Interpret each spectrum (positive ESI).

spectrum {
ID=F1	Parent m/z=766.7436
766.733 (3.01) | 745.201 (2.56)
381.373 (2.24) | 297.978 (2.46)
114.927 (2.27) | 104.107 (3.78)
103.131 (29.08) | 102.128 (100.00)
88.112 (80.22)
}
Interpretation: Tentative composition C52H96NO2+. (p = 0.67). Eluted at 12.8 min. Energy setting: 21.

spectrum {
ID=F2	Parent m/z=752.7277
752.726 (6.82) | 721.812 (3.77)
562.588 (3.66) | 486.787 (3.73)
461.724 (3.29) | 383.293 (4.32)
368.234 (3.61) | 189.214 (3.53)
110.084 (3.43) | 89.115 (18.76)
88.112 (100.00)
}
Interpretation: Ion formula C51H94NO2+; adduct and structure open. Likely class: Steroids and steroid derivatives. This scan alone may not settle the call. (p = 0.95). Eluted at 12.8 min. Energy setting: 21.

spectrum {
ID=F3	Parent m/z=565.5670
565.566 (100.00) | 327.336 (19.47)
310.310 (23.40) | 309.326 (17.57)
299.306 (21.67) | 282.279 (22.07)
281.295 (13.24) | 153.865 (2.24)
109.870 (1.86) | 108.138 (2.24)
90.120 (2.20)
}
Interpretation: Likely N-[2-(hexadecanoylamino)ethyl]octadecanamide, CCCCCCCCCCCCCCCCCC(=O)NCCNC(=O)CCCCCCCCCCCCCCC or a close isomer (C36H72N2O2, [M+H]+). (p = 0.72). Eluted at 12.9 min. Energy setting: 21.
Peaks:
  281.295 C18H37N2+
  282.279 C18H36NO+
  299.306 C18H39N2O+
  309.326 C20H41N2+
  310.310 C20H40NO+
  327.336 C20H43N2O+
  565.566 precursor
Chance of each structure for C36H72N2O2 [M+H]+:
  N-[2-(hexadecanoylamino)ethyl]octadecanamide, CCCCCCCCCCCCCCCCCC(=O)NCCNC(=O)CCCCCCCCCCCCCCC: 0.72
  none of these: 0.28

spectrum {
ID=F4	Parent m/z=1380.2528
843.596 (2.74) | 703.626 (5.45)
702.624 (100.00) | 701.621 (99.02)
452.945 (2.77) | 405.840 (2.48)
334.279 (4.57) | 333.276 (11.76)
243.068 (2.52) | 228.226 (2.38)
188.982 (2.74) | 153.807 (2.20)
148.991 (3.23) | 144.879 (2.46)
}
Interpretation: Tentative composition C94H164NaO4+. Another ion of the same compound would help confirm this. Some main peaks are unassigned, so the spectrum may be mixed. Eluted at 12.8 min. Energy setting: 21.

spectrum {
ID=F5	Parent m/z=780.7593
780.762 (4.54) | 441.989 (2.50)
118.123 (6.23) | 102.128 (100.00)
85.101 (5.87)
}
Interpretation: Tentative composition C53H98NO2+. (p = 0.64). Eluted at 12.8 min. Energy setting: 21.
Peaks:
  85.101 C6H13+
  780.762 precursor

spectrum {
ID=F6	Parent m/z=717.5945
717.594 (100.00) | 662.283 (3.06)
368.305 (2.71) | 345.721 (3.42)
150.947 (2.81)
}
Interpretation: Ion formula C47H82KO2+; adduct and structure open. Another ion of the same compound would help confirm this. Eluted at 12.8 min. Energy setting: 21.

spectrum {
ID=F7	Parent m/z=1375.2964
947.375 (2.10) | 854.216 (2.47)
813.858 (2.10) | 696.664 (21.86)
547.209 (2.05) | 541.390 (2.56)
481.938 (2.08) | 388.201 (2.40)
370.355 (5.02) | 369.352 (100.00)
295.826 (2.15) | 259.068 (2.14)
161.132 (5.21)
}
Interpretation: A weak lead: CE 20:1, C47H82O2, [2M+NH4]+. Another ion of the same compound would help confirm this. (p = 0.59). Eluted at 12.8 min. Energy setting: 21.
Peaks:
  161.132 C12H17+
  369.352 C27H45+

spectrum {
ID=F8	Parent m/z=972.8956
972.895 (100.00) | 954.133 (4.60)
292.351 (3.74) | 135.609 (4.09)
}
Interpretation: Tentative composition C62H118NO6+. This scan alone may not settle the call. Eluted at 12.9 min. Energy setting: 21.

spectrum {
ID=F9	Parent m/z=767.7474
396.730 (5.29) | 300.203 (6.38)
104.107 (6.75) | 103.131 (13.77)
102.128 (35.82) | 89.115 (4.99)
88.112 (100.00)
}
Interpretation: Formula: undetermined. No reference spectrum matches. Eluted at 12.8 min. Energy setting: 21.

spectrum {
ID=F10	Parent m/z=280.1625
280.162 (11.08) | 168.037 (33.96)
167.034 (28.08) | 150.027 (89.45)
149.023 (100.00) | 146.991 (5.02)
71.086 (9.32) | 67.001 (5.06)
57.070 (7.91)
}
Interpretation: Tentatively MEHP, CCCCC(CC)COC(=O)c1ccccc1C(=O)O (C16H22O4, [M+H]+). Likely class: Benzene and substituted derivatives. The selected precursor is its M+1 isotope peak. (p = 0.62). Eluted at 12.9 min. Energy setting: 21.

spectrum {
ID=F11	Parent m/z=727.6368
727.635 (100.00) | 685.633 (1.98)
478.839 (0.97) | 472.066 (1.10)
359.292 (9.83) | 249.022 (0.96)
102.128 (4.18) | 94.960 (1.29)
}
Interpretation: A weak lead: CE 22:2, C49H84O2, [M+Na]+. Another ion of the same compound would help confirm this. (p = 0.89). Eluted at 12.9 min. Energy setting: 21.
Peaks:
  359.292 C22H40NaO2+
  727.635 precursor

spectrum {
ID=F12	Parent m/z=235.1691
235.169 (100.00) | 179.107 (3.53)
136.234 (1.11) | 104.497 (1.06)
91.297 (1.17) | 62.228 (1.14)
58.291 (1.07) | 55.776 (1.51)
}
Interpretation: Ion formula C15H23O2+; adduct and structure open. This scan alone may not settle the call. Eluted at 12.8 min. Energy setting: 21.

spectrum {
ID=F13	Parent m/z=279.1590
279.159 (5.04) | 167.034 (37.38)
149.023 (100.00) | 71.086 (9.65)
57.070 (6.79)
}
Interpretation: Tentatively MEHP, CCCCC(CC)COC(=O)c1ccccc1C(=O)O (C16H22O4, [M+H]+). (p = 0.67). Eluted at 12.8 min. Energy setting: 21.
Peaks:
  57.070 C4H9+
  71.086 C5H11+
  149.023 C8H5O3+
  167.034 C8H7O4+
  279.159 precursor
Chance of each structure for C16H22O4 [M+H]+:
  MEHP, CCCCC(CC)COC(=O)c1ccccc1C(=O)O: 0.67
  Octyl hydrogen phthalate, CCCCCCCCOC(=O)c1ccccc1C(=O)O: 0.04
  none of these: 0.29

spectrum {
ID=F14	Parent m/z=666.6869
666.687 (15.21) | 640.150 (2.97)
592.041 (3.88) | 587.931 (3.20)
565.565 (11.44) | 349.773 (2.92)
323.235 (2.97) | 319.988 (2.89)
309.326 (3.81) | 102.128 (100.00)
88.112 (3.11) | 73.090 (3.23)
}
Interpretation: Candidate ion formulas, none certain: C42H88N3O2+ (score 0.35, explains 64%). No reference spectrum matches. Eluted at 12.8 min. Energy setting: 21.

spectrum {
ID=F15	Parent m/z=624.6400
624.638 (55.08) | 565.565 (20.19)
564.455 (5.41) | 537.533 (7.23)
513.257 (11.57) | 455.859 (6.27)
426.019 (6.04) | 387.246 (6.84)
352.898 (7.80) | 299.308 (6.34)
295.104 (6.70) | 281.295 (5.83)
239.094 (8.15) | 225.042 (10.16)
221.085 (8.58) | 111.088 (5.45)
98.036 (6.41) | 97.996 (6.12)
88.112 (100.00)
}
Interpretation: Precursor loses C3H9N to 565.565. Candidate ion formulas, none certain: C39H82N3O2+ (score 0.12, explains 39%). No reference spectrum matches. Eluted at 12.9 min. Energy setting: 21.

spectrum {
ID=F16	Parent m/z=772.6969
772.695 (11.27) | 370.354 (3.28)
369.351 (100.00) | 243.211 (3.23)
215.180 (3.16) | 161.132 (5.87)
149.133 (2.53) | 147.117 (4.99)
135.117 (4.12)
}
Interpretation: Likely the lipid CE 26:5 (C53H86O2, [M+NH4]+). (p = 0.72). Eluted at 12.8 min. Energy setting: 21.
Peaks:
  135.117 C10H15+
  147.117 C11H15+
  161.132 C12H17+
  369.351 C27H45+
  772.695 precursor

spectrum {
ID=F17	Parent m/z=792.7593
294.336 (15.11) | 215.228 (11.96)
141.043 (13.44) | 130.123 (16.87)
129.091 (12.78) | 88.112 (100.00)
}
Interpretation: Tentative composition C54H98NO2+. (p = 0.51). Eluted at 12.9 min. Energy setting: 21.
Peaks:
  88.112 C5H14N+
  129.091 C7H13O2+
  130.123 C7H16NO+

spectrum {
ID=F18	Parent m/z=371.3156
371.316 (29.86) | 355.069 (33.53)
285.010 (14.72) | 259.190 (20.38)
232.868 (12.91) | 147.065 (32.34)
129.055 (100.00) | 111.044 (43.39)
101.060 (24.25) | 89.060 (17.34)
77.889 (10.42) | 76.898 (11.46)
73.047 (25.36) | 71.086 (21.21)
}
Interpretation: [M+H]+ of C22H42O4, probably Di(2-ethylhexyl) adipate, CCCCC(CC)COC(=O)CCCCC(=O)OCC(CC)CCCC. Likely class: Fatty Acyls. (p = 0.89). Eluted at 12.8 min. Energy setting: 21.
Peaks:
  71.086 C5H11+
  101.060 C5H9O2+
  111.044 C6H7O2+
  129.055 C6H9O3+
  147.065 C6H11O4+
  259.190 C14H27O4+ from *OC(=O)CCCCC(=O)OCC(CC)CCCC
  371.316 precursor
Chance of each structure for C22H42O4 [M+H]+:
  Di(2-ethylhexyl) adipate, CCCCC(CC)COC(=O)CCCCC(=O)OCC(CC)CCCC: 0.89
  Dioctyl adipate, CCCCCCCCOC(=O)CCCCC(=O)OCCCCCCCC: 0.03
  none of these: 0.08

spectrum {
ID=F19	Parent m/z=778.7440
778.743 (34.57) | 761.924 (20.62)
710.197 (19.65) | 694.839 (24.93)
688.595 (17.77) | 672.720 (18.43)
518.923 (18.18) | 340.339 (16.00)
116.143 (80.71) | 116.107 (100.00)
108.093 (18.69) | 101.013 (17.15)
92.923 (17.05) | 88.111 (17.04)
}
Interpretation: Formula: undetermined. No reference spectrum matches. Eluted at 12.9 min. Energy setting: 21.

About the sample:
Sample origin: Homo sapiens; human cytomegalovirus
Acquired on: Thermo Orbitrap Exploris 240
Study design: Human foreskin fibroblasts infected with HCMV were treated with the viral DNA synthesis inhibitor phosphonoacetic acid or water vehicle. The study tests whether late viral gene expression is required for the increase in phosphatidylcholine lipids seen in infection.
Method: positive mode, reversed phase C18
Treatment: HCMV infection with vehicle (water)
Time: 72 hours post infection
Strain: primary human foreskin fibroblasts (HFF)
Material: cultured primary fibroblast cells
Data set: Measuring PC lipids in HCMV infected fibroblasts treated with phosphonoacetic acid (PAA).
